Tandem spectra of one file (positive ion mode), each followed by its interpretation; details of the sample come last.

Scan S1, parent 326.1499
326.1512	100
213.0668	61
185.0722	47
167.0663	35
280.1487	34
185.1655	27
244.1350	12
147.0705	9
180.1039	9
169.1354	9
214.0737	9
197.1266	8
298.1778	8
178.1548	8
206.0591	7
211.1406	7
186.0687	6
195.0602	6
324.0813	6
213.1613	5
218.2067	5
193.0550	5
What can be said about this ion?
Ion formula probably C18H20N3O3+. A better scan would help confirm this. Eluted at 4.4 min.

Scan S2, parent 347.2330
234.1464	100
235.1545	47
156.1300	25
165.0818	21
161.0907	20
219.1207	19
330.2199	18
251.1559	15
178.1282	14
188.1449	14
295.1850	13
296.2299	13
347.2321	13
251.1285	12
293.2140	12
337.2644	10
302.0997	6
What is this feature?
C20H31N2O3+; most likely C20H30N2O3 as [M+H]+. No structure assigned. A better scan would help confirm this. Confidence 0.88. Eluted at 4.2 min.
Peaks: m/z 161.0907 C6H13N2O3+ loss of C14H18 | m/z 188.1449 C13H18N+ loss of C7H13NO3 | m/z 234.1464 C14H20NO2+ loss of C6H11NO | m/z 251.1559 C17H19N2+ loss of C3H12O3 | m/z 293.2140 C18H29O3+ loss of C2H2N2 | m/z 347.2321 C20H31N2O3+ precursor

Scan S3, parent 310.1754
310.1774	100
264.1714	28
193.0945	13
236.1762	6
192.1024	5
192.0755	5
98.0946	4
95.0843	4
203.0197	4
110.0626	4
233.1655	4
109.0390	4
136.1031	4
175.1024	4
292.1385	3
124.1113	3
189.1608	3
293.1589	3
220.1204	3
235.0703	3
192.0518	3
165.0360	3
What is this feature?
Ion formula probably C15H24N3O4+. Another ion of the same compound would help confirm this. Confidence 0.63. Eluted at 4.4 min.
Peaks: m/z 95.0843 C7H11+ | m/z 98.0946 C6H12N+ | m/z 109.0390 C5H5N2O+ | m/z 124.1113 C8H14N+ loss of C7H10N2O4 | m/z 189.1608 C9H21N2O2+ loss of C6H3NO2 | m/z 192.0755 C9H10N3O2+ loss of C6H14O2 | m/z 192.1024 C11H14NO2+ loss of C4H10N2O2 | m/z 233.1655 C14H21N2O+ loss of CH3NO3 | m/z 236.1762 C13H22N3O+ loss of C2H2O3 | m/z 264.1714 C14H22N3O2+ loss of CH2O2 | m/z 310.1774 C15H24N3O4+ precursor

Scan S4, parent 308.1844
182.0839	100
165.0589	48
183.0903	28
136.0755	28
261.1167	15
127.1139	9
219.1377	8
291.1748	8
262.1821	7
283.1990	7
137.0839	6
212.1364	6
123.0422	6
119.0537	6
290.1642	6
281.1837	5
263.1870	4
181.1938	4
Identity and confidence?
Ion formula probably C17H26NO4+. A better scan would help confirm this. Eluted at 4.3 min.

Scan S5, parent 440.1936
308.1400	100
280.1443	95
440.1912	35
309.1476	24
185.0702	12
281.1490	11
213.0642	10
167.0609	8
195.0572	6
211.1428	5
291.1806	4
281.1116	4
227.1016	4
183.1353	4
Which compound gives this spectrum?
No confident formula. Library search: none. Eluted at 4.5 min.

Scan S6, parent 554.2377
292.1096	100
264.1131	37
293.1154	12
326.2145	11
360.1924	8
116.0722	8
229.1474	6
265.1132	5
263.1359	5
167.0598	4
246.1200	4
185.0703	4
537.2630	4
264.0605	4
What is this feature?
Ion formula probably C31H32N5O5+. Confidence 0.61. Eluted at 4.5 min.
Ranked candidates for C31H31N5O5 [M+H]+: NC(=O)C(c1ccc2c(c1)CC1(C2)C(=O)Nc2ncccc21)N1C(=O)C2(COCCOC2)NCC1c1ccccc1, p=0.14 | something else, p=0.86
Peaks: m/z 116.0722 C5H10NO2+ | m/z 167.0598 C11H7N2+ | m/z 185.0703 C11H9N2O+ | m/z 246.1200 C8H16N5O4+ | m/z 264.0605 C11H10N3O5+ | m/z 264.1131 C16H14N3O+

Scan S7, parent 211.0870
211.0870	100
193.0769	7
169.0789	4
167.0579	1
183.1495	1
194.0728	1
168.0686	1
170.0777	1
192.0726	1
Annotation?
The ion is C13H11N2O+. A better scan would help confirm this. Eluted at 4.3 min.

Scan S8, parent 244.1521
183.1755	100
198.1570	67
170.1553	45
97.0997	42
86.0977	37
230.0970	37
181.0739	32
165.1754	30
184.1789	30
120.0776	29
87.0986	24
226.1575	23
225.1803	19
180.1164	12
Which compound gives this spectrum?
Ion formula probably C12H22NO4+. A better scan would help confirm this. Much of the strong signal is not assigned to this ion. Eluted at 4.5 min.

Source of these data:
Source: Staphylococcus epidermidis
Instrument: maXis
This injection: material: bacterial culture supernatant extract; extract: methanol; medium: Tryptic Soy Broth; setting: healthy human skin isolate
Data set: Staphylococcus healthy skin isolates
Repository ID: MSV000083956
